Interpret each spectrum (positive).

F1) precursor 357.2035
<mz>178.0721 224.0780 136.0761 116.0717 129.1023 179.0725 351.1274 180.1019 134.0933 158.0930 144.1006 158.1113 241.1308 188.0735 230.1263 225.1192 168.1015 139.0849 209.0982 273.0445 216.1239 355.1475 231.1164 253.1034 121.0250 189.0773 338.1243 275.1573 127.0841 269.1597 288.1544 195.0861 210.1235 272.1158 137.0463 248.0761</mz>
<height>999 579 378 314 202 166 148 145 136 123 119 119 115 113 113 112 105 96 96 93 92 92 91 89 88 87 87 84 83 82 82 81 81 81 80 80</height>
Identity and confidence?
Small ions: 136.0761 C8H10NO+, 129.1023 C6H13N2O+. Formula: undetermined. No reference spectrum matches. Retention time: 1.0 min.

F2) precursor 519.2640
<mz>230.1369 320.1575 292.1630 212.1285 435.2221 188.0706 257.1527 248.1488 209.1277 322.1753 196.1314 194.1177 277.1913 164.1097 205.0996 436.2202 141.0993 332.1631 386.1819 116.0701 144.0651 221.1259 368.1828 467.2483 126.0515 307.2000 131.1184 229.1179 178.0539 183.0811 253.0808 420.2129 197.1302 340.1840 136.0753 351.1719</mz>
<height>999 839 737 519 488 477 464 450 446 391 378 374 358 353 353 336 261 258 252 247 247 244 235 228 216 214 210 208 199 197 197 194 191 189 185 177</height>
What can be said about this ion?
Small ions: 144.0651 C6H10NO3+, 131.1184 C6H15N2O+, 116.0701 C5H10NO2+. Formula: undetermined. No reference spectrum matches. Retention time: 1.0 min.

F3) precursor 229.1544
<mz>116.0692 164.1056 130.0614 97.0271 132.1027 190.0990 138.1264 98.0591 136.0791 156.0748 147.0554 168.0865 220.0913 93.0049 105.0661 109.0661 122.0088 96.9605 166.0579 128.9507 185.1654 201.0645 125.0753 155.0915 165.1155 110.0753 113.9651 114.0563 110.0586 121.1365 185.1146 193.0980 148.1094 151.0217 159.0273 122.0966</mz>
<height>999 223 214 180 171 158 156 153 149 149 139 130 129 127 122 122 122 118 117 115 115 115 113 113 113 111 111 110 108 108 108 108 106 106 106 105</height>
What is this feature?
Ion formula probably C11H21N2O3+. A better scan would help confirm this. Retention time: 1.0 min.

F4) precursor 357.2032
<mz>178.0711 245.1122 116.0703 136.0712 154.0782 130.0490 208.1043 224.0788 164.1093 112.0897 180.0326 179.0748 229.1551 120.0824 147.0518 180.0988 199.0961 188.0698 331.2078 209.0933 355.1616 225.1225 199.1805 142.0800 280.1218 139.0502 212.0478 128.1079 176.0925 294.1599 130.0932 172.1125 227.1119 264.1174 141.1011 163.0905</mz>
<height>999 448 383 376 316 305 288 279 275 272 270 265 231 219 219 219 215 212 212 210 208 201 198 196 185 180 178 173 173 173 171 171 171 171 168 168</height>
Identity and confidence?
Small ions: 172.1125 C12H14N+, 130.0490 C5H8NO3+, 116.0703 C5H10NO2+. Formula: undetermined. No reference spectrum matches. Retention time: 1.0 min.

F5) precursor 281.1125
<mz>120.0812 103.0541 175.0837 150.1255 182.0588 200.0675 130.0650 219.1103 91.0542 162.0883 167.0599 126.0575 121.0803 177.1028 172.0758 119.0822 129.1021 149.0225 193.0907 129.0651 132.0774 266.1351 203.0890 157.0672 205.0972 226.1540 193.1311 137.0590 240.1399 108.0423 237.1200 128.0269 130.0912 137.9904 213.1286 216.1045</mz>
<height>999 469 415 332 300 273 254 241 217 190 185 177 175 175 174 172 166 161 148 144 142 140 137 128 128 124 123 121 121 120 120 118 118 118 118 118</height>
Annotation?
Ion C13H17N2O5+, likely [M+H]+ of C13H16N2O5; structure open. (p = 0.80). Retention time: 1.1 min.
Ranked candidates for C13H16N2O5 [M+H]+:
H-phe-asp-oh, NC(Cc1ccccc1)C(=O)NC(CC(=O)O)C(=O)O (0.23)
Asp-Phe, NC(CC(=O)O)C(=O)NC(Cc1ccccc1)C(=O)O (0.22)
not listed (0.55)
Fragment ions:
91.0542 C7H7+
103.0541 C8H7+
119.0822 C4H11N2O2+
120.0812 C8H10N+
129.0651 C5H9N2O2+
129.1021 C6H13N2O+
130.0650 C9H8N+
137.0590 C8H9O2+
149.0225 C8H5O3+
167.0599 C11H7N2+
172.0758 C11H10NO+
177.1028 C10H13N2O+
182.0588 C12H8NO+ (CH9NO4 lost)
200.0675 C9H12O5+•
205.0972 C11H13N2O2+ (C2H4O3 lost)

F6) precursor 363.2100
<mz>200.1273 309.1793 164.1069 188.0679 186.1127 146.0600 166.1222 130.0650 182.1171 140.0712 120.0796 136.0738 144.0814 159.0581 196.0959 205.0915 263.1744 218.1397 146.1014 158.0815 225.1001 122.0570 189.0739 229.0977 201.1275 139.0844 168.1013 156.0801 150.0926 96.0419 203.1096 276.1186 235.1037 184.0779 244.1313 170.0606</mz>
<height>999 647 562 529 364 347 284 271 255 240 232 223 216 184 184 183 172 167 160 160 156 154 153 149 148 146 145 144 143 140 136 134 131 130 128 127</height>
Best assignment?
Neutral losses: 3 H2O to 309.1793. Small ions: 156.0801 C11H10N+, 144.0814 C10H10N+, 140.0712 C7H10NO2+, 130.0650 C9H8N+. Formula: undetermined. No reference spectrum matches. Retention time: 1.1 min.

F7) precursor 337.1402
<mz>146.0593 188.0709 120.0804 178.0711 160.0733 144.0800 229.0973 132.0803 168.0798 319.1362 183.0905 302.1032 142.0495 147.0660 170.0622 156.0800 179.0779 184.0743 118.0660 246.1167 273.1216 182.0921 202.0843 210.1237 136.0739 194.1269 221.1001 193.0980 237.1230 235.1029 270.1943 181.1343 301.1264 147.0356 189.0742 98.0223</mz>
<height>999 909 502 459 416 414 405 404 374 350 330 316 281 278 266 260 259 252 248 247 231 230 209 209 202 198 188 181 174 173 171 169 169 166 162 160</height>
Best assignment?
Neutral losses: H2O + NH3 to 302.1032. Small ions: 156.0800 C11H10N+, 144.0800 C10H10N+, 142.0495 C6H8NO3+, 132.0803 C9H10N+, 120.0804 C8H10N+. Formula: undetermined. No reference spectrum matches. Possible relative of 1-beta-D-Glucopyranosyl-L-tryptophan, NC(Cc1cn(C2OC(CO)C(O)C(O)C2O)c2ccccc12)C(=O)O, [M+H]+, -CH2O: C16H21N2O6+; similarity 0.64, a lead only. Retention time: 1.1 min.

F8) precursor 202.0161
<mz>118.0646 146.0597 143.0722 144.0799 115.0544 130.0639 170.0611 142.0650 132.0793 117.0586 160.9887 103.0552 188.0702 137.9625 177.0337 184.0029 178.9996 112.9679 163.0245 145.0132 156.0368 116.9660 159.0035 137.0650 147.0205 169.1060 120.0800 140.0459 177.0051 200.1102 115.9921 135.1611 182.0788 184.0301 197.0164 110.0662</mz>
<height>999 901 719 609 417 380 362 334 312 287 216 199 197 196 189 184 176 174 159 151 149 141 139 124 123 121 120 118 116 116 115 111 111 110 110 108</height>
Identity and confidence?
Formula: undetermined. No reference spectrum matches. Retention time: 1.2 min.

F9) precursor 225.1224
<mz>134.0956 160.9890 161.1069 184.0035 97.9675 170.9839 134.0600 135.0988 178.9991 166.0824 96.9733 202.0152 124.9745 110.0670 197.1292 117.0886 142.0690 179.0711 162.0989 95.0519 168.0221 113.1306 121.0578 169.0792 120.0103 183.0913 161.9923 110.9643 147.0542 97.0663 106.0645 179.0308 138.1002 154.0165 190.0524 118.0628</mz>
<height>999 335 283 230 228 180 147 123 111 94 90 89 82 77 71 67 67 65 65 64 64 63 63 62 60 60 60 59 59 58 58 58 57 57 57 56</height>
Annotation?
Ion C11H17N2O3+, likely [M+H]+ of C11H16N2O3; structure open. (p = 0.83). Retention time: 1.2 min.
Fragment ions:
106.0645 C7H8N+
134.0600 C8H8NO+ (C3H9NO2 lost)
134.0956 C9H12N+ (C2H5NO3 lost)
147.0542 C8H7N2O+ (C3H10O2 lost)
161.1069 C10H13N2+ (CH2O2 + H2O lost)
197.1292 C10H17N2O2+ (CO lost)

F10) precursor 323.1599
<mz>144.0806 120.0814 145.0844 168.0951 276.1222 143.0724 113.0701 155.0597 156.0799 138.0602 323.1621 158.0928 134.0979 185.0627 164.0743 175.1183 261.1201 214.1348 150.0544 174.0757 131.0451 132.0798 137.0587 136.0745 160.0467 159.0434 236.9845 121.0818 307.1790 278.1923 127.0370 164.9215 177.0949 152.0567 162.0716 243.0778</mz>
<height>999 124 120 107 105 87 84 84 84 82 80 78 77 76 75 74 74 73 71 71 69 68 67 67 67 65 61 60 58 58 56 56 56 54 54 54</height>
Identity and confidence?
Ion formula probably C16H23N2O5+. A better scan would help confirm this. (p = 0.73). Retention time: 1.2 min.
Fragment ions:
113.0701 C5H9N2O+
120.0814 C8H10N+
131.0451 C4H7N2O3+
132.0798 C9H10N+
136.0745 C8H10NO+
137.0587 C8H9O2+
144.0806 C10H10N+
150.0544 C8H8NO2+
155.0597 C10H7N2+
156.0799 C11H10N+
159.0434 C10H7O2+
174.0757 C7H12NO4+
276.1222 C15H18NO4+ (CH5NO lost)
323.1621 precursor

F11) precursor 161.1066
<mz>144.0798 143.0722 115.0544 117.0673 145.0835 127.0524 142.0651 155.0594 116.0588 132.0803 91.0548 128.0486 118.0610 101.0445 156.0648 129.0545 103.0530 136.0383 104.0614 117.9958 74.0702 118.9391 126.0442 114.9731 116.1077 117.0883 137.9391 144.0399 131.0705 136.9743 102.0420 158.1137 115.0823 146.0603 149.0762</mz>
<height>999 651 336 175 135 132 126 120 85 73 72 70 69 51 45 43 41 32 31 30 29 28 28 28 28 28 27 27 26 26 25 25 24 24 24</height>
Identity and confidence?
Likely Tryptamine, NCCc1c[nH]c2ccccc12 (C10H12N2, [M+H]+). (p = 0.81). Retention time: 1.3 min.
Ranked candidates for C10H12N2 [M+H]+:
Tryptamine, NCCc1c[nH]c2ccccc12 (0.81)
not listed (0.19)
Fragment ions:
91.0548 C7H7+ (C3H6N2 lost)
103.0530 C8H7+ (C2H6N2 lost)
115.0544 C9H7+ (CH6N2 lost)
132.0803 C9H10N+ (CH3N lost)
143.0722 C10H9N+•
144.0798 C10H10N+ (NH3 lost)

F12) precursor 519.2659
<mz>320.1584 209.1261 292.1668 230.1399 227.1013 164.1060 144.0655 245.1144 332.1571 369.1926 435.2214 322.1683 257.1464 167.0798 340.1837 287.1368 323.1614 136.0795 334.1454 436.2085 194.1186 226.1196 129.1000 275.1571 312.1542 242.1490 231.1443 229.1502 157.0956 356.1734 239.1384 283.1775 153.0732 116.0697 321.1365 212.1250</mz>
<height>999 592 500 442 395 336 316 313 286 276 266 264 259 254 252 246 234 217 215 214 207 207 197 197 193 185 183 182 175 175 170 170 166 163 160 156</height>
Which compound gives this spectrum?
Small ions: 144.0655 C6H10NO3+, 116.0697 C5H10NO2+. Formula: undetermined. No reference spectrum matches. Retention time: 1.3 min.

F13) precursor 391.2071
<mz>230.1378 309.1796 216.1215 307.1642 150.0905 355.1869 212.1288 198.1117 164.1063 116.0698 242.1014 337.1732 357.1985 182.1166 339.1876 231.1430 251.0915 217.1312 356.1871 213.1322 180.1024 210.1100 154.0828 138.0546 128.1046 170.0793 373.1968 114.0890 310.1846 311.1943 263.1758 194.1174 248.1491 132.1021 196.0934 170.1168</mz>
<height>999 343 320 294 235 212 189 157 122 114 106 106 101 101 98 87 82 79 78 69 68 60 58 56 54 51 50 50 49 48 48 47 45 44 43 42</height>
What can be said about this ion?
Ion C17H31N2O8+, likely [M+H]+ of C17H30N2O8; structure open. (p = 0.89). Retention time: 1.3 min.
Ranked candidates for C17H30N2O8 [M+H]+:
CC(C)CC(NCC(=O)C(O)C(O)C(O)CO)C(=O)N1CCCC1C(=O)O (in silico) (0.17)
CCC(C)C(NCC(=O)C(O)C(O)C(O)CO)C(=O)N1CCCC1C(=O)O (in silico) (0.03)
not listed (0.80)
Fragment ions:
116.0698 C5H10NO2+
132.1021 C6H14NO2+
138.0546 C7H8NO2+
150.0905 C9H12NO+
164.1063 C10H14NO+
170.1168 C9H16NO2+
180.1024 C10H14NO2+
182.1166 C10H16NO2+
194.1174 C11H16NO2+
198.1117 C10H16NO3+
212.1288 C11H18NO3+
216.1215 C10H18NO4+
230.1378 C11H20NO4+
242.1014 C11H16NO5+
248.1491 C11H22NO5+
263.1758 C15H23N2O2+
307.1642 C16H23N2O4+ (CH8O4 lost)
309.1796 C16H25N2O4+ (CH6O4 lost)
311.1943 C16H27N2O4+ (CH4O4 lost)
337.1732 C17H25N2O5+ (3 H2O lost)
355.1869 C17H27N2O6+ (2 H2O lost)
373.1968 C17H29N2O7+ (H2O lost)

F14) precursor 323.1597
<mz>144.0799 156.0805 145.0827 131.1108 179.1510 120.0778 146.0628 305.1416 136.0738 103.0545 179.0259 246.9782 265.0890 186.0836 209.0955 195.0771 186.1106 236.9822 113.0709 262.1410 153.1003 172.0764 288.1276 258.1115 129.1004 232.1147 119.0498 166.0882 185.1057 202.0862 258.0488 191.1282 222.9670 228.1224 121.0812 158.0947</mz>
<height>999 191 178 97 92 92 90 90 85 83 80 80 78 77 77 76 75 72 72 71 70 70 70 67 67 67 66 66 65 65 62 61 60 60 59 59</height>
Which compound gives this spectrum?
Ion formula probably C16H23N2O5+. (p = 0.68). Retention time: 1.3 min.
Fragment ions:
103.0545 C8H7+
113.0709 C5H9N2O+
119.0498 C8H7O+
144.0799 C10H10N+
156.0805 C11H10N+
172.0764 C11H10NO+
185.1057 C12H13N2+
186.1106 C9H16NO3+
191.1282 C9H19O4+
195.0771 C9H11N2O3+
202.0862 C12H12NO2+
209.0955 C15H13O+
228.1224 C11H18NO4+ (C5H5NO lost)
258.1115 C15H16NO3+ (CH7NO2 lost)
262.1410 C15H20NO3+ (CH3NO2 lost)

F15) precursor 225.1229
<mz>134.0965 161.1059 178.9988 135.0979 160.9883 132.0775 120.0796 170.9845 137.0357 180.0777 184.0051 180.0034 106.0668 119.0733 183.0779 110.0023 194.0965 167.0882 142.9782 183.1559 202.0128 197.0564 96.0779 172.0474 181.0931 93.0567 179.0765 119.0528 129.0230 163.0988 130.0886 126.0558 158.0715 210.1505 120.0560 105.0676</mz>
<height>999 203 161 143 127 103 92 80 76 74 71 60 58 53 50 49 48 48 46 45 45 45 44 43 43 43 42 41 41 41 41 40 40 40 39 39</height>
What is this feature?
Ion C11H17N2O3+, likely [M+H]+ of C11H16N2O3; structure open. (p = 0.82). Retention time: 1.3 min.
Fragment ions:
120.0796 C8H10N+
134.0965 C9H12N+ (C2H5NO3 lost)
161.1059 C10H13N2+ (CH2O2 + H2O lost)

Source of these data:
Organisms in the study include: Homo sapiens, Rattus norvegicus
Mass spectrometer: maXis
Preparation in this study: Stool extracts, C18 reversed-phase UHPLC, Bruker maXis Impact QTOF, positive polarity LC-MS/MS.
Material: stool
Method: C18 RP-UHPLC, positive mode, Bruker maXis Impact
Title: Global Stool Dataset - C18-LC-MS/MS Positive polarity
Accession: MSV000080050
